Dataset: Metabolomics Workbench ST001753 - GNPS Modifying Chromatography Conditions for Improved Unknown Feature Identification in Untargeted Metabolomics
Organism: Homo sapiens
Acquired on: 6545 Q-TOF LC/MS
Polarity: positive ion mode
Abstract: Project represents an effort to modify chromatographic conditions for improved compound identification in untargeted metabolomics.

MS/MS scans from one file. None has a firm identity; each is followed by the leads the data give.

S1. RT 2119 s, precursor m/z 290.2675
43.055 15 C3H7+
57.070 26 C4H9+
58.065 26 C3H8N+
60.082 4 C3H10N+
68.050 7 C4H6N+
71.083 7
73.028 8 C3H5O2+
74.059 10 C3H8NO+
74.087 1
80.051 3 C5H6N+
85.028 23 C4H5O2+
85.062 1
86.060 3 C4H8NO+
88.075 5 C4H10NO+
100.111 10 C6H14N+
101.060 11 C5H9O2+
118.085 7 C5H12NO2+
129.052 7
206.137 6
242.245 53
290.268 100 C16H36NO3+ precursor
Ion formula probably C16H36NO3+. Confidence 0.59.

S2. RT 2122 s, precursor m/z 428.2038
60.081 2
86.097 6 C5H12N+
104.107 86 C5H14NO+
105.110 3
124.999 2
184.072 100 C5H15NO4P+
185.076 1
227.124 2
245.137 3
258.108 1
410.193 12 C17H33NO8P+ loss of H2O
428.204 40 C17H35NO9P+ precursor
Likely the lipid LPC 9:1;O2 (C17H34NO9P, [M+H]+). Confidence 0.77.

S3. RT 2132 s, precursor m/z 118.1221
42.034 2
44.050 50 C2H6N+ loss of C4H10O
45.034 20 C2H5O+ loss of C4H11N
46.066 5 C2H8N+ loss of C4H8O
58.065 82 C3H8N+ loss of C3H8O
59.073 100
72.081 27 C4H10N+ loss of C2H6O
74.097 10 C4H12N+ loss of C2H4O
100.112 21 C6H14N+ loss of H2O
102.055 2
118.122 14 C6H16NO+ precursor
Likely N,N-Diethylethanolamine, CCN(CC)CCO (C6H15NO, [M+H]+). Confidence 0.80.
Candidates for C6H15NO [M+H]+, with the chance of each: N,N-Diethylethanolamine, CCN(CC)CCO, p=80%; none of these, p=20%

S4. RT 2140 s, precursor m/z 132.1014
45.035 7 C2H5O+ loss of C4H9NO
45.056 8
55.017 3
58.066 77 C3H8N+ dimethyliminium
59.074 100
60.081 4
61.011 8
86.095 5 C5H12N+ loss of CH2O2
132.101 84 C6H14NO2+ precursor
Likely Beta-alanine betaine, C[N+](C)(C)CCC(=O)[O-] or a close isomer (C6H13NO2, [M+H]+). Class: Organonitrogen compounds. Confidence 0.72.
Candidates for C6H13NO2 [M+H]+, with the chance of each: Beta-alanine betaine, C[N+](C)(C)CCC(=O)[O-], p=72%; none of these, p=28%

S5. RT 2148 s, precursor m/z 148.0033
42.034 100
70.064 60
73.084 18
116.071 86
Ion formula probably C2H7NNaO3S+.

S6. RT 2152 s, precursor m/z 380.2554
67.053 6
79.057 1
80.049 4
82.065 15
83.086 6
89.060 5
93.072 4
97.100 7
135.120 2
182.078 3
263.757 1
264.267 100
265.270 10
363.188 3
Likely the lipid SPBP 18:1;O2 (C18H38NO5P, [M+H]+).

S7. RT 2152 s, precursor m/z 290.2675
44.050 26 C2H6N+
56.049 22 C3H6N+
58.065 19 C3H8N+
60.044 8 C2H6NO+
60.079 10 C3H10N+
74.061 52 C3H8NO+
74.094 2
85.027 8 C4H5O2+
85.100 11 C6H13+
85.119 1
88.076 21 C4H10NO+
101.056 2
111.042 7
118.086 5 C5H12NO2+
122.081 37 C4H12NO3+
129.052 3
202.158 3
213.071 9
216.977 1
242.245 55 C15H32NO+ loss of CH4O2
243.256 3
272.253 7
290.268 100 C16H36NO3+ precursor
Likely formula C16H35NO3 ([M+H]+, ion C16H36NO3+). Confidence 0.86.
Candidates for C16H35NO3 [M+H]+, with the chance of each: N,N-bis(2-hydroxyethyl)dodecan-1-amine oxide, CCCCCCCCCCCC[N+]([O-])(CCO)CCO, p=49%; none of these, p=51%

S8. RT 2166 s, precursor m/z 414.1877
45.035 6 C2H5O+
45.045 17
55.055 2
59.062 5
60.082 2
86.096 7 C5H12N+
87.101 4
104.107 28 C5H14NO+
107.086 2
119.085 27 C9H11+
129.053 2
135.080 5 C9H11O+
145.121 8 C8H17O2+
157.084 3
184.073 100 C5H15NO4P+
185.072 2
231.122 4 C11H19O5+
237.177 1
246.097 1
258.109 7 C8H21NO6P+
289.282 2
335.290 6
397.249 1
414.185 6 C16H33NO9P+ precursor
Tentatively the lipid LPC 8:1;O2 (C16H32NO9P, [M+H]+). Confidence 0.77.

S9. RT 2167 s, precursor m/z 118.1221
41.038 1
44.050 34 C2H6N+ loss of C4H10O
45.034 16 C2H5O+ loss of C4H11N
46.067 2
57.056 1
58.065 79 C3H8N+ loss of C3H8O
59.073 100
72.081 25 C4H10N+ loss of C2H6O
74.097 8 C4H12N+ loss of C2H4O
90.090 2
100.112 18 C6H14N+ loss of H2O
118.122 8 C6H16NO+ precursor
Likely N,N-Diethylethanolamine, CCN(CC)CCO (C6H15NO, [M+H]+). Confidence 0.80.
Candidates for C6H15NO [M+H]+, with the chance of each: N,N-Diethylethanolamine, CCN(CC)CCO, p=80%; none of these, p=20%

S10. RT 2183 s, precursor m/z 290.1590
43.054 24 C3H7+
56.049 5 C3H6N+
57.071 7 C4H9+
58.066 13 C3H8N+
60.081 73 C3H10N+
71.087 14 C5H11+
74.061 29 C3H8NO+
78.983 8
85.028 27 C4H5O2+
101.062 5
106.084 4
111.045 17 C6H7O2+
122.081 5 C4H12NO3+
127.075 3
129.052 13
169.095 9
175.036 10
185.083 4
207.123 5 C9H19O5+ loss of C4H5NO
213.077 17 C10H13O5+ loss of C3H11NO
228.229 3
242.247 100
246.238 4
290.158 3 C13H24NO6+ precursor
Ion formula C13H24NO6+; adduct and structure open. Confidence 1.00.

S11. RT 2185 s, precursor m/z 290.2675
41.039 11 C3H5+
43.054 3 C3H7+
55.055 2
56.049 16 C3H6N+
57.069 27 C4H9+
58.066 2
60.082 16 C3H10N+
74.061 37 C3H8NO+
85.028 39 C4H5O2+
86.056 7
88.076 37 C4H10NO+
88.110 2
101.053 8
111.041 3
118.082 1
122.082 18 C4H12NO3+
122.119 1
129.054 12
155.104 11
155.150 1
204.175 1
206.139 6
213.073 23
217.156 6
228.844 1
240.769 1
242.217 5
242.246 65 C15H32NO+ loss of CH4O2
242.290 3
242.842 1
254.122 2
254.233 1
272.259 3 C16H34NO2+ loss of H2O
290.268 100 C16H36NO3+ precursor
Ion formula probably C16H36NO3+. Confidence 0.86.

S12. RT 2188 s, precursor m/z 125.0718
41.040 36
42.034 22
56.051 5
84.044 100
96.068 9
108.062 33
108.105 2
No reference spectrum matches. No formula scored well. Small ions: 56.051 C3H6N+, 42.034 C2H4N+, 41.040 C3H5+.

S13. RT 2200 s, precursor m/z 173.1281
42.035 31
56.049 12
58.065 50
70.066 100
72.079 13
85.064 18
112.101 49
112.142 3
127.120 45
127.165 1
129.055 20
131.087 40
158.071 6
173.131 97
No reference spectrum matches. Formula candidates: C8H17N2O2+ 0.65. Top candidate: [M+H]+ of C8H16N2O2. Under C8H17N2O2+: fragments: 85.064 C5H9O+, 72.079 C4H10N+, 70.066 C4H8N+, 58.065 C3H8N+, 56.049 C3H6N+.

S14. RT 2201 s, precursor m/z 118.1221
44.050 29 C2H6N+ loss of C4H10O
45.034 10 C2H5O+ loss of C4H11N
46.066 10 C2H8N+ loss of C4H8O
58.066 89 C3H8N+ loss of C3H8O
59.073 100
70.067 3
72.081 20 C4H10N+ loss of C2H6O
74.097 13 C4H12N+ loss of C2H4O
91.054 2
100.112 14 C6H14N+ loss of H2O
118.123 12 C6H16NO+ precursor
Likely N,N-Diethylethanolamine, CCN(CC)CCO (C6H15NO, [M+H]+). Confidence 0.80.
Candidates for C6H15NO [M+H]+, with the chance of each: N,N-Diethylethanolamine, CCN(CC)CCO, p=80%; none of these, p=20%

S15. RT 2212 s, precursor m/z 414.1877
43.019 1
45.046 14
86.097 4 C5H12N+
93.025 2
104.107 37 C5H14NO+
119.084 5 C9H11+
135.079 3
184.073 100 C5H15NO4P+
185.064 2
199.041 1
213.110 1
231.124 1
396.178 10 C16H31NO8P+ loss of H2O
397.131 2
414.188 20 C16H33NO9P+ precursor
Tentatively the lipid LPC 8:1;O2 (C16H32NO9P, [M+H]+). Confidence 0.79.

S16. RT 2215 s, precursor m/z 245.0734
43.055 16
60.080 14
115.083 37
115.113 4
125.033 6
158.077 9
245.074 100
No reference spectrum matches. No formula scored well. Small ions: 60.080 C3H10N+, 43.055 C3H7+.
